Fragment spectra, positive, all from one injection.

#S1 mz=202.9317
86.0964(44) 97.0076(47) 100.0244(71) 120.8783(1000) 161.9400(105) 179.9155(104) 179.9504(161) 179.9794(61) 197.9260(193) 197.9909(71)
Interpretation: Reads as inorganic or metal-containing ion. tR 0.7 min.

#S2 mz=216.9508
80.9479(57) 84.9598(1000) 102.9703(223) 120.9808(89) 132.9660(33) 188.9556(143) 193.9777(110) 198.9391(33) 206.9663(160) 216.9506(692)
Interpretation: Reads as inorganic or metal-containing ion. tR 0.6 min.

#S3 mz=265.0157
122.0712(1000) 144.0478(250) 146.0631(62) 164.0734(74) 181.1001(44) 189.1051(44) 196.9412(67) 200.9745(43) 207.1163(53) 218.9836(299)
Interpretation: Reads as inorganic or metal-containing ion. A better scan would help confirm this. tR 0.6 min.

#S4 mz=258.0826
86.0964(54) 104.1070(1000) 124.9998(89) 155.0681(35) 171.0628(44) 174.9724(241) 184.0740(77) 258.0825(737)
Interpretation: Ranked ion formulas (unconfirmed): C7H16NO9+ (score 0.16, explains 41%). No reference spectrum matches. tR 0.6 min.

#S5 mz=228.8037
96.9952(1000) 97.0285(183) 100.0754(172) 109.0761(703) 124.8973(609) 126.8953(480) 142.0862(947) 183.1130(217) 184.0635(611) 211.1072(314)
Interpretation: Formula: undetermined. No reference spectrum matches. tR 0.7 min.

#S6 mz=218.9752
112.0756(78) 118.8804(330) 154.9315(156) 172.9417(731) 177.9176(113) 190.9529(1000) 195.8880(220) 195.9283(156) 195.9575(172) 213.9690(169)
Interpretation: Reads as inorganic or metal-containing ion. tR 0.8 min.

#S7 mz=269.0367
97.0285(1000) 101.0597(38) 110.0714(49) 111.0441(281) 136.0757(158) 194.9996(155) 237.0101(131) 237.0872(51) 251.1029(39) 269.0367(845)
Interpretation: Losses from the precursor: CH4O to 237.0101. Ranked ion formulas (unconfirmed): C16H10ClO2+ (score 0.33, explains 53%); C15H10O3P+ (score 0.12, explains 56%). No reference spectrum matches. tR 0.9 min.

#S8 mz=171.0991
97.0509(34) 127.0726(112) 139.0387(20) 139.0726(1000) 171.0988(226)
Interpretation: Likely 2-N-(methoxymethyl)-1,3,5-triazine-2,4,6-triamine, COCNc1nc(N)nc(N)n1 (C5H10N6O, [M+H]+). Class: Triazines. tR 0.9 min.
Chance of each structure for C5H10N6O [M+H]+: 2-N-(methoxymethyl)-1,3,5-triazine-2,4,6-triamine, COCNc1nc(N)nc(N)n1 0.71; something else 0.29

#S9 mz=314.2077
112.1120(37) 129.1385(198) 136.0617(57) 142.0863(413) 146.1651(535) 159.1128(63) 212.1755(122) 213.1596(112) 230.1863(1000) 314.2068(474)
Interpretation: Ranked ion formulas (unconfirmed): C15H28N3O4+ (score 0.81, explains 96%). Top candidate: [M+H]+ of C15H27N3O4. Under C15H28N3O4+: fragment formulas: 230.1863 C11H24N3O2+, 213.1596 C11H21N2O2+, 212.1755 C11H22N3O+, 159.1128 C7H15N2O2+, 146.1651 C7H20N3+, 142.0863 C7H12NO2+, 129.1385 C7H17N2+. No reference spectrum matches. tR 1.0 min.

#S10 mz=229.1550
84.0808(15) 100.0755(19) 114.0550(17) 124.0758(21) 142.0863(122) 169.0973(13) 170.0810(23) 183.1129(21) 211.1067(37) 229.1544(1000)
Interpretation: Likely formula C11H20N2O3 ([M+H]+, ion C11H21N2O3+). A better scan would help confirm this. tR 0.9 min.
Peaks: m/z 229.1544 C11H21N2O3+ (precursor); m/z 183.1129 C9H15N2O2+ (C2H6O lost); m/z 170.0810 C8H12NO3+ (C3H9N lost); m/z 169.0973 C8H13N2O2+ (C3H8O lost); m/z 142.0863 C7H12NO2+ (C4H9NO lost); m/z 124.0758 C7H10NO+; m/z 114.0550 C5H8NO2+; m/z 100.0755 C5H10NO+; m/z 84.0808 C5H10N+

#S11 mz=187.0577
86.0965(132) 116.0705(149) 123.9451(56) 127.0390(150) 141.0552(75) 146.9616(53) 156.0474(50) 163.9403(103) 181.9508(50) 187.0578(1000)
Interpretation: Formula: undetermined. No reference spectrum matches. tR 1.1 min.

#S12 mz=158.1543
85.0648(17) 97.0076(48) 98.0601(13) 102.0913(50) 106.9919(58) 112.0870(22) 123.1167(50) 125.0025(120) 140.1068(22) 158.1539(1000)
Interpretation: Best ion formula, uncertain: C9H20NO+. A better scan would help confirm this. tR 0.9 min.

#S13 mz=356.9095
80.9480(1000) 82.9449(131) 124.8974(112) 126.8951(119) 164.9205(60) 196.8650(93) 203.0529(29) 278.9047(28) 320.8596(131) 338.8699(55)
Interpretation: Reads as inorganic or metal-containing ion. tR 0.6 min.

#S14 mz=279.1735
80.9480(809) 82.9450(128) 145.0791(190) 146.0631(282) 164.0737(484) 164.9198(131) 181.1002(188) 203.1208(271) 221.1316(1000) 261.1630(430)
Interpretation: Best ion formula, uncertain: C12H27N2O3S+. tR 0.6 min.
Peaks: m/z 261.1630 C12H25N2O2S+ (H2O lost); m/z 221.1316 C9H21N2O2S+ (C3H6O lost); m/z 203.1208 C9H19N2OS+ (C3H8O2 lost); m/z 181.1002 C6H17N2O2S+ (C6H10O lost); m/z 164.0737 C6H14NO2S+; m/z 146.0631 C6H12NOS+; m/z 145.0791 C6H13N2S+

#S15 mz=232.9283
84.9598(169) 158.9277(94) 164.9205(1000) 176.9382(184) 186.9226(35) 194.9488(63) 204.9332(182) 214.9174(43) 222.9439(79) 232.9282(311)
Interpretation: Reads as inorganic or metal-containing ion. tR 0.6 min.

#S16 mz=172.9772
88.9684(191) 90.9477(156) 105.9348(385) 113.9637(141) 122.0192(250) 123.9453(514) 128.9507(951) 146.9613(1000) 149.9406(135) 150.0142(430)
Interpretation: Reads as inorganic or metal-containing ion. tR 0.8 min.

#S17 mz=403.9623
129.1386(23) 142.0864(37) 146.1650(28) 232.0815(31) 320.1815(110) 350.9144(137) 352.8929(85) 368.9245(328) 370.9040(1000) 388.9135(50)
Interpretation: Reads as inorganic or metal-containing ion. tR 0.9 min.

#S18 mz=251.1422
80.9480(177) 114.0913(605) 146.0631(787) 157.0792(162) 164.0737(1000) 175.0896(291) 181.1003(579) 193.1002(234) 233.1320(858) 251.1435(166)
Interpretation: Losses from the precursor: H2O to 233.1320. Ranked ion formulas (unconfirmed): C10H23N2O3S+ (score 0.73, explains 79%). Top candidate: [M+H]+ of C10H22N2O3S. Under C10H23N2O3S+: assigned ions: 233.1320 C10H21N2O2S+, 193.1002 C7H17N2O2S+, 181.1003 C6H17N2O2S+, 175.0896 C7H15N2OS+, 164.0737 C6H14NO2S+, 157.0792 C7H13N2S+, 146.0631 C6H12NOS+, 114.0913 C6H12NO+. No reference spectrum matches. tR 0.6 min.

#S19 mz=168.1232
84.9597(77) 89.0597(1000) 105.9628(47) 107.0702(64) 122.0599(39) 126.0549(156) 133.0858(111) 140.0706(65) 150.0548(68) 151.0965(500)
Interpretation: Likely Triethylene glycol, OCCOCCOCCO (C6H14O4, [M+NH4]+). Class: Organooxygen compounds. A better scan would help confirm this. tR 1.1 min.
Chance of each structure for C6H14O4 [M+NH4]+: Triethylene glycol, OCCOCCOCCO 0.77; something else 0.23
Peaks: m/z 151.0965 C6H15O4+ (NH3 lost); m/z 107.0702 C4H11O3+ (piece *OCCOCCO); m/z 89.0597 C4H9O2+ (piece *CCOCCO)

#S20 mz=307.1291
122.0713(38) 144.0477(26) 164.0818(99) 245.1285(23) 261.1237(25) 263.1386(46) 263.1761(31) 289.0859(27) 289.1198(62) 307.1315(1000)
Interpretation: Losses from the precursor: CO2 to 263.1386, CH2O2 to 261.1237. Fragments with one fitting formula: 122.0713 C6H8N3+. Formula: undetermined. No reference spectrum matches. tR 1.1 min.

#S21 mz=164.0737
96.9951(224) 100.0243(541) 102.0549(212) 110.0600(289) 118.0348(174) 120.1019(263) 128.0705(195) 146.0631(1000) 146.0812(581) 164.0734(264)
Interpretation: Likely S-methylmethionine, C[S+](C)CCC(N)C(=O)O (C6H14NO2S, [M]+). A better scan would help confirm this. tR 0.6 min.
Chance of each structure for C6H14NO2S [M]+: S-methylmethionine, C[S+](C)CCC(N)C(=O)O 0.70; something else 0.30
Peaks: m/z 164.0734 C6H14NO2S+ (precursor); m/z 146.0631 C6H12NOS+ (H2O lost); m/z 128.0705 C6H10NO2+ (H4S lost); m/z 120.1019 C5H14NO2+ (CS lost); m/z 110.0600 C6H8NO+ (H6OS lost); m/z 102.0549 C4H8NO2+ (piece *CCC(N)C(=O)O)

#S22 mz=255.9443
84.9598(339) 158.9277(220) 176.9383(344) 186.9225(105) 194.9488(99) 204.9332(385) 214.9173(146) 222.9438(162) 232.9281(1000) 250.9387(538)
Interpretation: Reads as inorganic or metal-containing ion. tR 0.6 min.

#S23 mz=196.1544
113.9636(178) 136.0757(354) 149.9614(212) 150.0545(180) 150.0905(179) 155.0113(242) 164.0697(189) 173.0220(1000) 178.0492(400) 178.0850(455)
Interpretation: Best ion formula, uncertain: C8H22NO4+. A better scan would help confirm this. tR 1.0 min.

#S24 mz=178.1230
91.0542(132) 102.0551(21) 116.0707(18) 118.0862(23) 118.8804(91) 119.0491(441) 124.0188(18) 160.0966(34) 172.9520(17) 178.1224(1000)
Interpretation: Ion formula C11H16NO+; adduct and structure open. A better scan would help confirm this. tR 0.7 min.
Peaks: m/z 178.1224 C11H16NO+ (precursor); m/z 119.0491 C8H7O+ (C3H9N lost); m/z 91.0542 C7H7+ (C4H9NO lost)

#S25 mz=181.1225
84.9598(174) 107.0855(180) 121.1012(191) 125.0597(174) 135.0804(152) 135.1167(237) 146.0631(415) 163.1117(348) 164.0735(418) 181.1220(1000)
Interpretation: Likely formula C11H16O2 ([M+H]+, ion C11H17O2+). tR 0.8 min.
Peaks: m/z 181.1220 C11H17O2+ (precursor); m/z 163.1117 C11H15O+ (H2O lost); m/z 135.1167 C10H15+ (CH2O2 lost); m/z 125.0597 C7H9O2+ (C4H8 lost); m/z 107.0855 C8H11+ (C3H6O2 lost)

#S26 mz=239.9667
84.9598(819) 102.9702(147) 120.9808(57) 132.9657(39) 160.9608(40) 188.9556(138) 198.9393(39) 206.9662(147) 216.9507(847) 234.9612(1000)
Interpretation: Reads as inorganic or metal-containing ion. tR 0.6 min.

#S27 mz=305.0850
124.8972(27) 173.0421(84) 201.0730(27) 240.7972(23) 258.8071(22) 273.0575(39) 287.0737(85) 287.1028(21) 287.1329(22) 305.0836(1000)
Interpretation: Losses from the precursor: H2O to 287.0737, CH4O to 273.0575, C5H8O4 to 173.0421. Formula: undetermined. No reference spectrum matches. tR 0.7 min.

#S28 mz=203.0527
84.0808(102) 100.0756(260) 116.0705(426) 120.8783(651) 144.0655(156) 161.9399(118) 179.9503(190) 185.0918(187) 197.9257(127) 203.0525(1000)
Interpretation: Formula: undetermined. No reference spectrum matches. tR 0.7 min.

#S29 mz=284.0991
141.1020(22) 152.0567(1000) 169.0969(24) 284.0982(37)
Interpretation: Tentatively Guanosine, Nc1nc2c(ncn2C2OC(CO)C(O)C2O)c(=O)[nH]1 or a related isomer (C10H13N5O5, [M+H]+). Class: Purine nucleosides. tR 1.0 min.
Chance of each structure for C10H13N5O5 [M+H]+: Guanosine, Nc1nc2c(ncn2C2OC(CO)C(O)C2O)c(=O)[nH]1 0.37; something else 0.63
Peaks: m/z 284.0982 C10H14N5O5+ (precursor); m/z 152.0567 C5H6N5O+

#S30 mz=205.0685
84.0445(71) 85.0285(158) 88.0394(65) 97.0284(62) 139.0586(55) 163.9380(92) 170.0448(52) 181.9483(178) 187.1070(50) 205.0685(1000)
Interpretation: Fragments with one fitting formula: 88.0394 C3H6NO2+, 84.0445 C4H6NO+. Formula: undetermined. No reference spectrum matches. tR 0.7 min.

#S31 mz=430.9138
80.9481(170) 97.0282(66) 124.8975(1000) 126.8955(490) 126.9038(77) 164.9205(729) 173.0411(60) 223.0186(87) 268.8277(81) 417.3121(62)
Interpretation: Reads as inorganic or metal-containing ion. tR 0.7 min.

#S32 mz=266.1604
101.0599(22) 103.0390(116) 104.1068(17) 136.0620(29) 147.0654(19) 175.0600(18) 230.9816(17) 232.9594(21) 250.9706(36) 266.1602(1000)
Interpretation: Losses from the precursor: C6H10O5 to 104.1068. Fragments with one fitting formula: 147.0654 C6H11O4+, 136.0620 C5H6N5+, 104.1068 C5H14NO+, 103.0390 C4H7O3+, 101.0599 C5H9O2+. Formula: undetermined. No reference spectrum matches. tR 0.9 min.

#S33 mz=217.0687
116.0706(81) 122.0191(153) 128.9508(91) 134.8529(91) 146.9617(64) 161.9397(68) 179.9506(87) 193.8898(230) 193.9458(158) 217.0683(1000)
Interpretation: Formula: undetermined. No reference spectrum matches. tR 0.7 min.

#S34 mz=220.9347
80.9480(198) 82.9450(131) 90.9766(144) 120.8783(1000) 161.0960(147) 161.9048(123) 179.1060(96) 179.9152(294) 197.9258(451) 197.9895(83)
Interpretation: Reads as inorganic or metal-containing ion. A better scan would help confirm this. tR 0.6 min.

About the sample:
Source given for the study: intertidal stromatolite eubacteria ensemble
MS platform: Q Exactive
Setting: stromatolite barrage pool
Site: S6
Material: pool water (dissolved organic matter)
Method: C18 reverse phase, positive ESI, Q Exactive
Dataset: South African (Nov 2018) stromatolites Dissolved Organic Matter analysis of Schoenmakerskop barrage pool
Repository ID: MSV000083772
